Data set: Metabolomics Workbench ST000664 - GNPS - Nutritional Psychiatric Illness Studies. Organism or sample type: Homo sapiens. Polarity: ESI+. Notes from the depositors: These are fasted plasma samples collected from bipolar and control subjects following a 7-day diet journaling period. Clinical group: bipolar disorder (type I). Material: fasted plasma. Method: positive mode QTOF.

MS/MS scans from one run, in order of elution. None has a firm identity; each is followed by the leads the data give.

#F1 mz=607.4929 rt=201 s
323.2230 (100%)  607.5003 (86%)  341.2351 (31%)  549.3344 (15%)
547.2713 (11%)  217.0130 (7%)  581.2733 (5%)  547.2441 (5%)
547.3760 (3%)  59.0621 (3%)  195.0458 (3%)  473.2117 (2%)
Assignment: Tentative formulas, best first: C37H67O6+ (55% of fragment height).

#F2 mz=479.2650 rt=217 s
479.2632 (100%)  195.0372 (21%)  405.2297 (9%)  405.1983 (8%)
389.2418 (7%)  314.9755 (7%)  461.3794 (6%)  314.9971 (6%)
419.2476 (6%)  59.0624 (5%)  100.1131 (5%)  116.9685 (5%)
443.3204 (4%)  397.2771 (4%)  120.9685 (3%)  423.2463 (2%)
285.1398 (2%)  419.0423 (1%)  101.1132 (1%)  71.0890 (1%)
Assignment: Mass differences fit C2H4O2 to 419.2476. By mass alone: 100.1131 C6H14N+.

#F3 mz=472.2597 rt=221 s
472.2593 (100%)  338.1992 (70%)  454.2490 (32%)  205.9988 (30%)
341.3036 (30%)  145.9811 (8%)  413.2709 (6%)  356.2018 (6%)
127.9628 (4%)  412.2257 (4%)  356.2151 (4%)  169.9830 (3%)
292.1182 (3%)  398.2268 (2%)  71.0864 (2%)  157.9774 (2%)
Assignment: Mass differences fit H2O to 454.2490. Tentative formulas, best first: C24H39N3NaO3S+ (90% of fragment height).

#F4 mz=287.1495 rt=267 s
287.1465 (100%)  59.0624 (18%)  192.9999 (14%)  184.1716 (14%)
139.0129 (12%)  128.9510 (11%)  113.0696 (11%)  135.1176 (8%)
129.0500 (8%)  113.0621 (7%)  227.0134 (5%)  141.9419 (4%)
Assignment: By mass alone: 135.1176 C10H15+.

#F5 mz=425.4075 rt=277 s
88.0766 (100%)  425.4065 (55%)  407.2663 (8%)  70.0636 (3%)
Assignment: By mass alone: 88.0766 C4H10NO+. Tentative formulas, best first: C26H53N2O2+ (58% of fragment height).

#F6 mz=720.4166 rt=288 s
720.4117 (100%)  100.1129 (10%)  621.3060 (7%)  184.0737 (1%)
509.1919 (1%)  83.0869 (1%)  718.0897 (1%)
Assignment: By mass alone: 100.1129 C6H14N+, 83.0869 C6H11+.

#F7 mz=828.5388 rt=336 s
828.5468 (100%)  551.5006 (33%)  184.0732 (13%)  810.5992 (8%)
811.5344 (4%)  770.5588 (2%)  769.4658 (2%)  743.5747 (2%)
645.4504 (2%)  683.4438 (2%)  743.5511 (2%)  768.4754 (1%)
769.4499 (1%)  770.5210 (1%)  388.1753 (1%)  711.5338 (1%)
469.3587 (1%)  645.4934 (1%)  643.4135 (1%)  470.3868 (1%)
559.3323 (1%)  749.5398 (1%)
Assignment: Ion formula probably C44H79NO11P+.
Peaks: 184.0732 C5H15NO4P+ | 551.5006 C35H67O4+ | 683.4438 C41H64O6P+ | 769.4658 C41H70O11P+ (loss of C3H9N) | 811.5344 C44H78NO10P+• | 828.5468 C44H79NO11P+ (precursor)
Structure candidates for C44H78NO11P [M+H]+, most likely first: CCCCCC=CCC1C(=CC2OC2CCCC(=O)OC(COC(=O)CCCCCCCCCCCCCCC)COP(=O)([O-])OCC[N+](C)(C)C)C(=O)CC1O (0.39) | other (0.61)

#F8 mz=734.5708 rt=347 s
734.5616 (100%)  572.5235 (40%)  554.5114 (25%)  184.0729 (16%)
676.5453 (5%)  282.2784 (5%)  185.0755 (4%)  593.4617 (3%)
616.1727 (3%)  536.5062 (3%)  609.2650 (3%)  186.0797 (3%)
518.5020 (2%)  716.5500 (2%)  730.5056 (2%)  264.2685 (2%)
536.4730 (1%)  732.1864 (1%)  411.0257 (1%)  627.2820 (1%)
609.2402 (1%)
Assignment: Mass differences fit C6H10O5 to 572.5235, C6H12O6 to 554.5114.

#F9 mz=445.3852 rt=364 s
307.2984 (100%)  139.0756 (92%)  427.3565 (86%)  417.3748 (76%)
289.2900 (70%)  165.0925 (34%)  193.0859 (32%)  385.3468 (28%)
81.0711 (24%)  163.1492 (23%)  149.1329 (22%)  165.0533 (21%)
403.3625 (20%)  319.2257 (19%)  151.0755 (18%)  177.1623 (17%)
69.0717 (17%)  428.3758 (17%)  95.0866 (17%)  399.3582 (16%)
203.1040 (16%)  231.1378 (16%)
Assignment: By mass alone: 165.0925 C10H13O2+, 163.1492 C12H19+, 149.1329 C11H17+, 95.0866 C7H11+, 81.0711 C6H9+.

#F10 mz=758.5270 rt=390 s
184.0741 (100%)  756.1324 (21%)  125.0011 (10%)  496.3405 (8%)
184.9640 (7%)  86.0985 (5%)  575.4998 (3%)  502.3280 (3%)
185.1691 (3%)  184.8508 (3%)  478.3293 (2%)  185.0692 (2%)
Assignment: Ion formula probably C39H78NNaO9P+. This ion alone may not settle the call.
Peaks: 496.3405 C24H51NO7P+

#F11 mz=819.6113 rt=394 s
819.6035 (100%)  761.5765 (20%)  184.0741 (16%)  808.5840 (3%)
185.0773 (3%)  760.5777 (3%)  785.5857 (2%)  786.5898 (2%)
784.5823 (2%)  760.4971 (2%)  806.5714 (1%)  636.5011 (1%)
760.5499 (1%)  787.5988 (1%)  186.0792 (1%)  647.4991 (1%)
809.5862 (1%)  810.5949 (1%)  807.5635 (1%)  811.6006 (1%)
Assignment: Tentatively the lipid PC O-40:7 (C48H84NO7P, [M+H]+). The selected precursor is its M+1 isotope peak.

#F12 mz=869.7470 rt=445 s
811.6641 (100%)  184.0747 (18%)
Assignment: Tentatively the lipid SM 46:2;O2 (C51H101N2O6P, [M+H]+).
Peaks: 811.6641 C47H92N2O6P+ (loss of C4H10)

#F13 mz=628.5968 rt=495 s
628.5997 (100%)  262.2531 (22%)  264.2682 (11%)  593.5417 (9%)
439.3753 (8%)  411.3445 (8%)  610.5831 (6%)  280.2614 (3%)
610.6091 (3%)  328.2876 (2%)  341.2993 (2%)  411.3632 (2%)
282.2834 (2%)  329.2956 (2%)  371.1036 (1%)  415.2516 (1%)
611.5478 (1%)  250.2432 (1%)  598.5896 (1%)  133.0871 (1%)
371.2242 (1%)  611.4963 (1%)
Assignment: Ion formula probably C42H78NO2+. This scan alone may not settle the call.

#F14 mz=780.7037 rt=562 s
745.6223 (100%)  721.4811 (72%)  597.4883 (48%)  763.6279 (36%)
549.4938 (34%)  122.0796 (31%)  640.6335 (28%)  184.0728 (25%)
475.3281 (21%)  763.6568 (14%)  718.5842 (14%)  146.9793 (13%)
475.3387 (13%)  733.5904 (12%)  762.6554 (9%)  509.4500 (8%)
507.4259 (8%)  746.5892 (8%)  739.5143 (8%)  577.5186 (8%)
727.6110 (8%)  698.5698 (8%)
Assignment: Ion formula probably C48H94NO6+.

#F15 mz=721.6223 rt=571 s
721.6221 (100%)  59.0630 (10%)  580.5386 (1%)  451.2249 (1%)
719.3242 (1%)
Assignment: Ion formula probably C47H81N2O3+. This ion alone may not settle the call.

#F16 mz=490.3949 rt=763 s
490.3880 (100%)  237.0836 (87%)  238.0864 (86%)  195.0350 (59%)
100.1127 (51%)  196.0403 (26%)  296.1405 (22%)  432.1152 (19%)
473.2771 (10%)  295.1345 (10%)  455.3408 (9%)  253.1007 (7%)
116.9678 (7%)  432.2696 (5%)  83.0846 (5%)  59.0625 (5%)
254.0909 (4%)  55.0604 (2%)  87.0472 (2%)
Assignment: By mass alone: 100.1127 C6H14N+, 83.0846 C6H11+.

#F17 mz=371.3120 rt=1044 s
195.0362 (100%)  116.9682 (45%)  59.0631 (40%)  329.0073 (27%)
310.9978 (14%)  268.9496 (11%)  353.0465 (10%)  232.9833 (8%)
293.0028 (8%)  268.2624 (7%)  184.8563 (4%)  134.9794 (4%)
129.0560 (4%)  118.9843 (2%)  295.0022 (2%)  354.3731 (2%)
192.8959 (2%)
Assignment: Ion formula probably C22H43O4+. The call may need more than this one scan. Some main peaks are unassigned, so the spectrum may be mixed.
